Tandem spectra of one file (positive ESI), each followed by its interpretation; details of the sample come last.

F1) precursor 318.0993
  95.048; 67 "C6H7O+"
  109.063; 43 "C7H9O+"
  123.080; 139 "C8H11O+"
  126.023; 59 "C2H8NO3S+"
  135.080; 41 "C9H11O+"
  135.110; 68
  151.074; 999 "C9H11O2+"
  152.075; 64
  158.119; 42
  163.109; 74 "C11H15O+"
  188.071; 41 "C11H10NO2+"
  191.106; 89 "C12H15O2+"
  193.085; 414 "C11H13O3+"
  194.083; 55 "C7H16NO3S+"
Annotation?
Ion formula probably C13H20NO6S+. RT = 2.9 min

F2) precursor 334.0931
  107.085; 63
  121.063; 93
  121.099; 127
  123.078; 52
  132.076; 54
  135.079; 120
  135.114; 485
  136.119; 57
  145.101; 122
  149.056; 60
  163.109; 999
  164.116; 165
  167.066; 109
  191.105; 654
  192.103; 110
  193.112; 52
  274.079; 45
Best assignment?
Fragments with one fitting formula: 145.101 C11H13+, 107.085 C8H11+. Formula: undetermined. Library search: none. RT = 2.8 min

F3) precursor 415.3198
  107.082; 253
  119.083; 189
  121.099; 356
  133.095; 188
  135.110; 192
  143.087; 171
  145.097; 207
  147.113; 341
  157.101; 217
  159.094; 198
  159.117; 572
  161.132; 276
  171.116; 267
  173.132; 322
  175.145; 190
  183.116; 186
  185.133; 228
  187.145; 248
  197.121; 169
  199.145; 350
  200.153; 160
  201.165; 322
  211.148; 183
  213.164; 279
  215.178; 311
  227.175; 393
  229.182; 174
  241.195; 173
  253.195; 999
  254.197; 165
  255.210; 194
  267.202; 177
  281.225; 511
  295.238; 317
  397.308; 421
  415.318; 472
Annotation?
The ion is C27H43O3+. RT = 4.1 min

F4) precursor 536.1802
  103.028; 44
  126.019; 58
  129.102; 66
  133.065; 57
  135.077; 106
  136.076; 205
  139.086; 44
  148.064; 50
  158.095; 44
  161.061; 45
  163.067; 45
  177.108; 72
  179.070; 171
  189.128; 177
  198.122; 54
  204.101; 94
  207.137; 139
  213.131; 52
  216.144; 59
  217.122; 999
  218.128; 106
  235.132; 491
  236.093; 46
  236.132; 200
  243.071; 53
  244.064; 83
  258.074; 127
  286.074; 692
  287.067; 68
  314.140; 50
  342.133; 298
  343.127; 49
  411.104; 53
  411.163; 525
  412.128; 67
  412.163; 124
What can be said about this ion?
Fragments with one fitting formula: 136.076 C8H10NO+, 126.019 C5H4NO3+. Possible markers: 136.076 (tyrosine immonium). Formula: undetermined. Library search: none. RT = 3.4 min

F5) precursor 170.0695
  103.031; 29
  115.053; 117 "C9H7+"
  116.048; 353 "C8H6N+"
  117.050; 47
  128.050; 113
  130.048; 42
  134.056; 87
  142.050; 190
  143.038; 81
  143.060; 491 "C9H7N2+"
  144.061; 79
  153.044; 38
  155.031; 25
  162.028; 47
  162.051; 30
  170.071; 999 "precursor"
What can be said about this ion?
Likely formula C10H7N3 ([M+H]+, ion C10H8N3+). RT = 3.8 min

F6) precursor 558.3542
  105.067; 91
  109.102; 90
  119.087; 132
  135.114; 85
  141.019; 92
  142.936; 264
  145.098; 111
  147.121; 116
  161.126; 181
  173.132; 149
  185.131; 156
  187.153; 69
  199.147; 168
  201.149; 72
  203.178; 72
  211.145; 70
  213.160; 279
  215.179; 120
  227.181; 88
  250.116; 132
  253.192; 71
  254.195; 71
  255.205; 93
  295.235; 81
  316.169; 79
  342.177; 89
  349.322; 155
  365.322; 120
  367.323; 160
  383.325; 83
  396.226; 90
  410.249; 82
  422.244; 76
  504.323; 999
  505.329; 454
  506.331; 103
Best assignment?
Losses from the precursor: 3 H2O to 504.323. Fragments with one fitting formula: 173.132 C13H17+. Formula: undetermined. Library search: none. RT = 5.2 min

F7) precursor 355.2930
  184.071; 45
  264.269; 89
  266.283; 206 "C18H36N+"
  267.291; 42
  276.269; 75 "C19H34N+"
  294.276; 635 "C19H36NO+"
  295.274; 92 "C18H35N2O+"
  308.247; 41
  337.283; 999 "C20H37N2O2+"
  338.285; 227
Best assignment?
Ion formula probably C20H39N2O3+. RT = 6.2 min

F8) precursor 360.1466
  129.104; 60
  131.088; 75 "C7H15S+"
  133.062; 80
  133.100; 50 "C10H13+"
  135.081; 89
  136.073; 74
  137.097; 86
  141.111; 50
  147.083; 84 "C7H15OS+"
  149.045; 50 "C5H9O5+"
  151.117; 129
  161.054; 51
  163.070; 84
  165.043; 52
  165.091; 999 "C10H13O2+"
  166.097; 69
  175.060; 62 "C7H11O5+"
  176.111; 75
  179.106; 102 "C11H15O2+"
  187.107; 112
  207.132; 90
  217.117; 266
  219.139; 51 "C11H23O2S+"
  235.131; 754 "C14H19O3+"
  239.186; 56
  243.133; 74
  245.004; 59
  245.046; 842 "C10H13O5S+"
  246.043; 50 "C9H12NO5S+"
  247.048; 75
  253.143; 98 "C14H21O4+"
  261.135; 56
  297.084; 62
  312.093; 67
  342.154; 70
  358.218; 60
Identity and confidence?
Ion formula probably C16H26NO6S+. This scan alone may not settle the call. RT = 3.8 min

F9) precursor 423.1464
  105.067; 94
  109.068; 124
  119.083; 102
  121.063; 118 "C8H9O+"
  121.099; 81 "C9H13+"
  135.115; 65 "C10H15+"
  145.104; 139 "C8H17S+"
  147.078; 999
  148.074; 86
  149.091; 67
  157.095; 73
  159.079; 210 "C11H11O+"
  161.097; 232 "C8H17OS+"
  171.082; 664 "C9H15OS+"
  173.094; 678 "C12H13O+"
  175.111; 98 "C12H15O+"
  185.090; 83
  187.113; 104 "C10H19OS+"
  191.145; 246
  197.092; 114
  209.093; 63 "C15H13O+"
  223.099; 65 "C9H19O4S+"
  227.146; 67 "C13H23OS+"
  233.196; 67
  235.111; 71 "C17H15O+"
  237.127; 91 "C17H17O+"
  239.121; 94
  239.145; 144
  251.149; 70
  263.143; 70
  265.143; 65
  289.156; 87
  291.173; 110
  325.177; 164 "C21H25O3+"
  327.196; 174 "C21H27O3+"
  345.209; 194
Which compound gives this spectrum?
Ion formula probably C21H27O7S+. Likely class: Steroids and steroid derivatives. RT = 4.0 min.
Ranked candidates for C21H28O8S [M+H-H2O]+: 0.15 CC12C=CC(=O)C=C1CCC1C2C(O)CC2(C)C1CCC2(O)C(=O)COS(=O)(=O)O; 0.85 other

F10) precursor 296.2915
  107.084; 113 "C8H11+"
  109.097; 57
  121.101; 61 "C9H13+"
  124.998; 54
  149.119; 58
  161.130; 40
  236.230; 95
  266.286; 233
  267.277; 150
  278.281; 553 "C19H36N+"
  279.288; 107
  296.294; 999 "precursor"
Annotation?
Ion formula probably C19H38NO+. This scan alone may not settle the call. RT = 5.5 min

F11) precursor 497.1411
  109.097; 60
  149.023; 95 "C8H5O3+"
  175.147; 42 "C13H19+"
  184.077; 44
  193.049; 939 "C10H9O4+"
  194.048; 65
  207.059; 45
  251.088; 999
  252.091; 89
  253.191; 71
  271.203; 45
  381.257; 40
  381.308; 51
  399.329; 47
  461.281; 42
  479.288; 61
  497.142; 460 "precursor"
Which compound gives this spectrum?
Ion formula probably C24H26NaO10+. RT = 5.3 min.
Ranked candidates for C24H26O10 [M+Na]+: 0.10 CC(O)COC(=O)c1ccc(C(=O)OCCOC(=O)c2ccc(C(=O)OCC(C)O)cc2)cc1; 0.04 O=C(OCCCO)c1ccc(C(=O)OCCOC(=O)c2ccc(C(=O)OCCCO)cc2)cc1 (in silico); 0.03 O=C(OCCCO)c1ccccc1C(=O)OCCOC(=O)c1ccccc1C(=O)OCCCO (in silico); 0.83 other

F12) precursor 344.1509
  107.083; 67
  126.023; 46
  135.079; 999 "C9H11O+"
  136.082; 109
  137.096; 181 "C9H13O+"
  159.115; 49 "C12H15+"
  163.076; 179 "C10H11O2+"
  177.127; 381 "C12H17O+"
  178.132; 63
  191.140; 136
  193.156; 44 "C13H21O+"
  288.093; 48
Identity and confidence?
Ion formula probably C16H26NO5S+. RT = 3.8 min

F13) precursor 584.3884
  199.020; 265 "C6H8NaO6+"
  217.031; 577
  390.346; 999
  391.349; 264
  408.352; 49
Which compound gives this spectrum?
Ion formula probably C33H55NNaO6+. This ion alone may not settle the call. RT = 5.2 min

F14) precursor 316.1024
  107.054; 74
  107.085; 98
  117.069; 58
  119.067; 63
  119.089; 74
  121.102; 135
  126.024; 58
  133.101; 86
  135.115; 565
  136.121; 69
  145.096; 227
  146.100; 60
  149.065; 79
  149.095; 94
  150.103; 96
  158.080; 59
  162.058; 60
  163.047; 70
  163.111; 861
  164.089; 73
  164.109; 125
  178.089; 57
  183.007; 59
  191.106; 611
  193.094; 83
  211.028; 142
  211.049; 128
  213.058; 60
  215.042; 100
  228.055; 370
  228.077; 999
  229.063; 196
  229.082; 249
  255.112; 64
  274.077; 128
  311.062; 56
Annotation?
Fragments with one fitting formula: 145.096 C6H13N2O2+, 133.101 C10H13+, 107.085 C8H11+. Formula: undetermined. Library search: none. RT = 2.8 min

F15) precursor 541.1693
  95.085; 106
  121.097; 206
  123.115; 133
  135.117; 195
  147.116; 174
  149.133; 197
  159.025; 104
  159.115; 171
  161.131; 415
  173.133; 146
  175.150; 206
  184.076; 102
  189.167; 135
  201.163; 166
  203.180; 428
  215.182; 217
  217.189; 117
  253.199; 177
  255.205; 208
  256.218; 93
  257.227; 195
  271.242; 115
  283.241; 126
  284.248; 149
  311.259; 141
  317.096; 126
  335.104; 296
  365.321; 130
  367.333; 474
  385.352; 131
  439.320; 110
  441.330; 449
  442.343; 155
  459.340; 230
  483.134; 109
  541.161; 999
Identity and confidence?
Fragments with one fitting formula: 147.116 C11H15+, 135.117 C10H15+, 95.085 C7H11+. Formula: undetermined. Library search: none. RT = 5.3 min

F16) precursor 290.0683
  100.076; 52 "C5H10NO+"
  105.036; 53 "C4H9OS+"
  105.063; 55
  109.064; 220 "C7H9O+"
  117.071; 58 "C6H13S+"
  126.023; 93
  129.072; 61 "C7H13S+"
  129.135; 82
  132.060; 52
  137.059; 999 "C8H9O2+"
  138.061; 115
  139.066; 52
  145.098; 91
  158.076; 82
  158.097; 78
  160.103; 50
  165.054; 382 "C9H9O3+"
  175.117; 282
  182.049; 56 "C5H12NO4S+"
  188.079; 55
  190.112; 54
  203.048; 51
  211.125; 61
  220.007; 51
  223.013; 78
  241.000; 60
  241.025; 384
  243.004; 143
  243.072; 56
  261.010; 89
  266.016; 70
  271.173; 73
  283.018; 55
  288.209; 91
What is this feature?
Ion formula probably C11H16NO6S+. RT = 3.1 min

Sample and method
Source given for the study: animalia
Mass spectrometer: maXis
Preparation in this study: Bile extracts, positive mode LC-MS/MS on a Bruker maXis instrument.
Material: bile
Method: positive mode LC-MS/MS, maXis
Data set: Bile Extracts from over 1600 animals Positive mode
